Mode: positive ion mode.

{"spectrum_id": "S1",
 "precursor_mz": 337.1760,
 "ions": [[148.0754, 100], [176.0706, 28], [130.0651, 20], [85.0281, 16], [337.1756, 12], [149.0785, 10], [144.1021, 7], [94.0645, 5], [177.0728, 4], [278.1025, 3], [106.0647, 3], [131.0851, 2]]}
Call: Ion formula probably C17H25N2O5+. RT 178 s.
Ranked candidates for C17H24N2O5 [M+H]+: 0.14 C[N+](C)(C)CC(CC(=O)[O-])OC(=O)CCC(=O)Nc1ccccc1 (in silico); 0.86 other
Fragment ions: 337.1756: precursor; 176.0706: C10H10NO2+; 148.0754: C9H10NO+; 144.1021: C7H14NO2+; 130.0651: C9H8N+; 94.0645: C6H8N+; 85.0281: C4H5O2+

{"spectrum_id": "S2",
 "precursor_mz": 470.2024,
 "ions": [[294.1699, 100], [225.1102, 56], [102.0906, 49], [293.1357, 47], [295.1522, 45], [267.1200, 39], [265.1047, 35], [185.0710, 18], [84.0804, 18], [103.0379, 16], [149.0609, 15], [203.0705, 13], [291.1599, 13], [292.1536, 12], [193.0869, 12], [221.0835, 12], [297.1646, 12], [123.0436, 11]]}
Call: Mass differences fit C6H8O6 to 294.1699. Small ions: 84.0804 C5H10N+. Possible markers: 84.0804 (lysine or pipecolate immonium). No formula scored well. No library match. RT 190 s.

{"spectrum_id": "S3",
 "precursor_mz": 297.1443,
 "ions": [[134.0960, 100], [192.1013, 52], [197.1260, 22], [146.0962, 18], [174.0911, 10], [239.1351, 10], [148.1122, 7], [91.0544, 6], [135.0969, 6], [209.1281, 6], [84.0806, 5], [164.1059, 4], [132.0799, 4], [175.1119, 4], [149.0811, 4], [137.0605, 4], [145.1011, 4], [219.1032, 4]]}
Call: Ion formula probably C14H21N2O5+. RT 185 s.
Fragment ions: 209.1281: C11H17N2O2+ (loss of C3H4O3); 192.1013: C11H14NO2+; 174.0911: C11H12NO+; 164.1059: C10H14NO+; 148.1122: C10H14N+; 146.0962: C10H12N+; 134.0960: C9H12N+; 91.0544: C7H7+; 84.0806: C5H10N+

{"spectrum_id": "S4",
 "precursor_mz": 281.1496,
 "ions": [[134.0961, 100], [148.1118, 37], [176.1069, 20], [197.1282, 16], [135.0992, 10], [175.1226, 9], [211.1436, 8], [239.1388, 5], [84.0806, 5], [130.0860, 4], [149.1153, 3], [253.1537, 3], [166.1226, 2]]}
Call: C14H21N2O4+; most likely C14H20N2O4 as [M+H]+. No structure assigned. RT 218 s.
Ranked candidates for C14H20N2O4 [M+H]+: 0.17 CC(=O)NC(CCCCn1c(C)ccc1C=O)C(=O)O (in silico); 0.83 other
Fragment ions: 239.1388: C12H19N2O3+ (loss of C2H2O); 211.1436: C11H19N2O2+ (loss of C3H2O2); 197.1282: C10H17N2O2+ (loss of C4H4O2); 176.1069: C11H14NO+; 175.1226: C11H15N2+; 148.1118: C10H14N+; 134.0961: C9H12N+; 84.0806: C5H10N+

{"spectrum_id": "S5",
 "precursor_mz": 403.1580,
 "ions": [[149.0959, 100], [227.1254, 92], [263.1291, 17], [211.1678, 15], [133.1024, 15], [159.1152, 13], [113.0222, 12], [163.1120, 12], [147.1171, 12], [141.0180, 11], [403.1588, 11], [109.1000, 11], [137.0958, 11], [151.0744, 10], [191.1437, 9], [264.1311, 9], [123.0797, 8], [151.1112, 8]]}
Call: Ion formula probably C16H28NaO10+. RT 197 s.
Fragment ions: 403.1588: precursor; 227.1254: C10H20NaO4+; 163.1120: C11H15O+; 151.1112: C10H15O+; 151.0744: C9H11O2+; 149.0959: C10H13O+; 147.1171: C11H15+; 141.0180: C6H5O4+; 137.0958: C9H13O+; 123.0797: C8H11O+; 113.0222: C5H5O3+; 109.1000: C8H13+

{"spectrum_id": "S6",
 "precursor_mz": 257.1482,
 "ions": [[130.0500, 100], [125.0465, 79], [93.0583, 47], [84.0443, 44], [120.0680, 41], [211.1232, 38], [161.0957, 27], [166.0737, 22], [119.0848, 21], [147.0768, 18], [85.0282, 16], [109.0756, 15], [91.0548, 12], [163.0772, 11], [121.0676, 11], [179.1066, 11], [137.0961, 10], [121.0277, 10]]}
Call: Ion formula probably C12H21N2O4+. RT 183 s.
Ranked candidates for C12H20N2O4 [M+H]+: 0.11 5-amino-2-(hept-2-enoylamino)-5-oxopentanoic acid, CCCCC=CC(=O)NC(CCC(N)=O)C(=O)O (in silico); 0.04 N(2)-[(2E)-3-methylhex-2-enoyl]-glutamine, CCCC(C)=CC(=O)NC(CCC(N)=O)C(=O)O; 0.85 other
Fragment ions: 179.1066: C11H15O2+ (loss of CH6N2O2); 166.0737: C8H10N2O2+•; 161.0957: C11H13O+ (loss of CH8N2O3); 147.0768: C5H11N2O3+; 137.0961: C9H13O+; 130.0500: C5H8NO3+; 125.0465: C6H7NO2+•; 121.0277: C7H5O2+; 120.0680: C7H8N2+•; 119.0848: C9H11+; 109.0756: C6H9N2+; 91.0548: C7H7+; 85.0282: C4H5O2+; 84.0443: C4H6NO+

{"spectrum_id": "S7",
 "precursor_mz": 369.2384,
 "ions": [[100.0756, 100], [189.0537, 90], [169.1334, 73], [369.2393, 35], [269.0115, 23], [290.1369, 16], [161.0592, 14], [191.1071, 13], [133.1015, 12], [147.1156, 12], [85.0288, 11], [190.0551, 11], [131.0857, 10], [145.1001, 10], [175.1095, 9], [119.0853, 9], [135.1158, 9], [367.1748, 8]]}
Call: Ion formula probably C19H33N2O5+. RT 195 s.
Fragment ions: 369.2393: precursor; 191.1071: C12H15O2+; 189.0537: C11H9O3+; 169.1334: C9H17N2O+; 161.0592: C10H9O2+; 147.1156: C11H15+; 145.1001: C11H13+; 135.1158: C10H15+; 133.1015: C10H13+; 131.0857: C10H11+; 119.0853: C9H11+; 100.0756: C5H10NO+; 85.0288: C4H5O2+

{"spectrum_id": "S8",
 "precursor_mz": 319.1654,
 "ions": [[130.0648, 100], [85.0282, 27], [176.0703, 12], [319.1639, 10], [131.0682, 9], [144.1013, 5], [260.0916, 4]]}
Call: [M+H]+ of C17H22N2O4; best candidate, uncertain: C[N+](C)(C)CC(CC(=O)[O-])OC(=O)Cc1c[nH]c2ccccc12. Class: Indoles and derivatives. RT 176 s.
Ranked candidates for C17H22N2O4 [M+H]+: 0.64 C[N+](C)(C)CC(CC(=O)[O-])OC(=O)Cc1c[nH]c2ccccc12; 0.36 other
Fragment ions: 319.1639: precursor; 260.0916: C14H14NO4+ (loss of C3H9N); 176.0703: C10H10NO2+; 144.1013: C7H14NO2+; 130.0648: C9H8N+; 85.0282: C4H5O2+

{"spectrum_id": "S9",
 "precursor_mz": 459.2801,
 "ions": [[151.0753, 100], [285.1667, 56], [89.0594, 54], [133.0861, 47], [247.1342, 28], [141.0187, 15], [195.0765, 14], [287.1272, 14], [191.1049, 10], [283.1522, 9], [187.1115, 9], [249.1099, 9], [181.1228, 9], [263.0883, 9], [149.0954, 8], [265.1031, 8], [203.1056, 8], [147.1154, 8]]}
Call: Likely decaethylene glycol, OCCOCCOCCOCCOCCOCCOCCOCCOCCOCCO (C20H42O11, [M+H]+). This scan alone may not settle the call. RT 188 s.
Ranked candidates for C20H42O11 [M+H]+: 0.72 decaethylene glycol, OCCOCCOCCOCCOCCOCCOCCOCCOCCOCCO; 0.28 other
Fragment ions: 203.1056: C13H15O2+; 187.1115: C13H15O+; 181.1228: C11H17O2+; 151.0753: C9H11O2+; 149.0954: C10H13O+; 141.0187: C6H5O4+; 133.0861: C6H13O3+ from *CCOCCOCCO; 89.0594: C4H9O2+ from *CCOCCO

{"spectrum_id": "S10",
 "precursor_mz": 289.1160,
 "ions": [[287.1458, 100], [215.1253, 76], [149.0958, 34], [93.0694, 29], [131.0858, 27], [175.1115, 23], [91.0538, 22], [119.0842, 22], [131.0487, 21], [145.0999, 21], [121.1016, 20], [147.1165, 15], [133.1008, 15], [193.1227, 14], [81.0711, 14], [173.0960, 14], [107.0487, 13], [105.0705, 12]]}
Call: C13H18N2NaO4+; most likely C13H18N2O4 as [M+Na]+. No structure assigned. This ion alone may not settle the call. RT 201 s.
Fragment ions: 193.1227: C12H17O2+ (loss of CHN2NaO2); 175.1115: C12H15O+; 173.0960: C12H13O+; 149.0958: C10H13O+; 147.1165: C11H15+; 145.0999: C11H13+; 133.1008: C10H13+; 131.0858: C10H11+; 131.0487: C9H7O+; 121.1016: C9H13+; 107.0487: C7H7O+; 105.0705: C8H9+; 93.0694: C7H9+; 91.0538: C7H7+

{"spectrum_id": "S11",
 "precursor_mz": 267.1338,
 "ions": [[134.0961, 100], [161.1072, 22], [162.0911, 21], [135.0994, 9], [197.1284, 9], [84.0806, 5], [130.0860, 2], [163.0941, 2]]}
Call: C13H19N2O4+; most likely C13H18N2O4 as [M+H]+. No structure assigned. Class: Carboxylic acids and derivatives. RT 199 s.
Ranked candidates for C13H18N2O4 [M+H]+: 0.19 CC(=O)NC(CCCCn1cccc1C=O)C(=O)O (in silico); 0.81 other
Fragment ions: 197.1284: C10H17N2O2+ (loss of C3H2O2); 162.0911: C10H12NO+; 161.1072: C10H13N2+; 134.0961: C9H12N+; 84.0806: C5H10N+

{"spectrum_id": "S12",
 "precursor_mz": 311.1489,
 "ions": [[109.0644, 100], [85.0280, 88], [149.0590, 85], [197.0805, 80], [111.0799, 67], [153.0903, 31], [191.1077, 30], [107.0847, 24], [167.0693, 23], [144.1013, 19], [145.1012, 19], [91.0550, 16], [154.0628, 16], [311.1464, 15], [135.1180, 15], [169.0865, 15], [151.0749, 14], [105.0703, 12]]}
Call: Composition C16H23O6+; not identified further. This scan alone may not settle the call. RT 215 s.
Fragment ions: 311.1464: precursor; 197.0805: C10H13O4+; 169.0865: C9H13O3+; 167.0693: C9H11O3+; 154.0628: C8H10O3+•; 153.0903: C9H13O2+; 151.0749: C9H11O2+; 149.0590: C9H9O2+; 145.1012: C11H13+; 111.0799: C7H11O+; 109.0644: C7H9O+; 107.0847: C8H11+; 105.0703: C8H9+; 91.0550: C7H7+; 85.0280: C4H5O2+

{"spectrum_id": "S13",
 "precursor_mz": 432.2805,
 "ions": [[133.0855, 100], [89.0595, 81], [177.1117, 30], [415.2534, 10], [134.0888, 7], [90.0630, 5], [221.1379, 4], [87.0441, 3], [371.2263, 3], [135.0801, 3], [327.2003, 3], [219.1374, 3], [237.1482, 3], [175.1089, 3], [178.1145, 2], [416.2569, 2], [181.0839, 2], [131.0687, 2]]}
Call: Likely Nonaethylene glycol, OCCOCCOCCOCCOCCOCCOCCOCCOCCO (C18H38O10, [M+NH4]+). Class: Organooxygen compounds. RT 180 s.
Ranked candidates for C18H38O10 [M+NH4]+: 0.86 Nonaethylene glycol, OCCOCCOCCOCCOCCOCCOCCOCCOCCO; 0.14 other
Fragment ions: 415.2534: C18H39O10+ (loss of NH3); 221.1379: C10H21O5+ from *CCOCCOCCOCCOCCO; 177.1117: C8H17O4+ from *CCOCCOCCOCCO; 133.0855: C6H13O3+ from *CCOCCOCCO; 89.0595: C4H9O2+ from *CCOCCO

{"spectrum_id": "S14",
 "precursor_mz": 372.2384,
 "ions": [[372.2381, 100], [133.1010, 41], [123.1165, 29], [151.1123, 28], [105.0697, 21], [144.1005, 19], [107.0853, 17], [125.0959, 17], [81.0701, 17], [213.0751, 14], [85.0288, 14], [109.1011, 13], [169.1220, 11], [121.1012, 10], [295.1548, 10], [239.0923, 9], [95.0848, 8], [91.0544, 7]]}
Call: Ion formula probably C19H34NO6+. RT 209 s.
Fragment ions: 372.2381: precursor; 213.0751: C10H13O5+; 169.1220: C10H17O2+; 151.1123: C10H15O+; 133.1010: C10H13+; 125.0959: C8H13O+; 123.1165: C9H15+; 121.1012: C9H13+; 109.1011: C8H13+; 107.0853: C8H11+; 105.0697: C8H9+; 95.0848: C7H11+; 91.0544: C7H7+; 85.0288: C4H5O2+; 81.0701: C6H9+

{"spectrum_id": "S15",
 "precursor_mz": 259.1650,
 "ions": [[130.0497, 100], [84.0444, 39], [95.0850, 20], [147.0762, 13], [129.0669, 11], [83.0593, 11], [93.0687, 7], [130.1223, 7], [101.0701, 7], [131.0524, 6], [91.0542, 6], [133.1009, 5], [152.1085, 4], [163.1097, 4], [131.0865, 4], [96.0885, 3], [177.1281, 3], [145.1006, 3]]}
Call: [M+H]+ of C12H22N2O4; a weak lead is 4-methylhexanoylglutamine, CCC(C)CCC(=O)NC(CCC(N)=O)C(=O)O or something close to it. RT 198 s.
Ranked candidates for C12H22N2O4 [M+H]+: 0.30 Gln-C7:0, CCCCCCC(=O)NC(CCC(N)=O)C(=O)O; 0.14 4-methylhexanoylglutamine, CCC(C)CCC(=O)NC(CCC(N)=O)C(=O)O; 0.04 CC(C)CCCC(=O)NC(CCC(N)=O)C(=O)O (in silico); 0.52 other
Fragment ions: 147.0762: C5H11N2O3+; 133.1009: C10H13+; 130.1223: C7H16NO+; 130.0497: C5H8NO3+; 101.0701: C4H9N2O+; 95.0850: C7H11+; 91.0542: C7H7+; 84.0444: C4H6NO+; 83.0593: C4H7N2+

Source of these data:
Organism or sample type: Homo sapiens
MS platform: maXis
Study design: Pregnant participants took a probiotic supplement intended to promote a vaginal microbiome associated with lower risk of spontaneous preterm birth. Vaginal swabs, rectal swabs and urine were collected before and after supplementation and profiled by untargeted LC-MS/MS.
Method: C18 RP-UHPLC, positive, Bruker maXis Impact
Material: urine
Clinical group: pregnant
Treatment: before probiotic supplement
Study: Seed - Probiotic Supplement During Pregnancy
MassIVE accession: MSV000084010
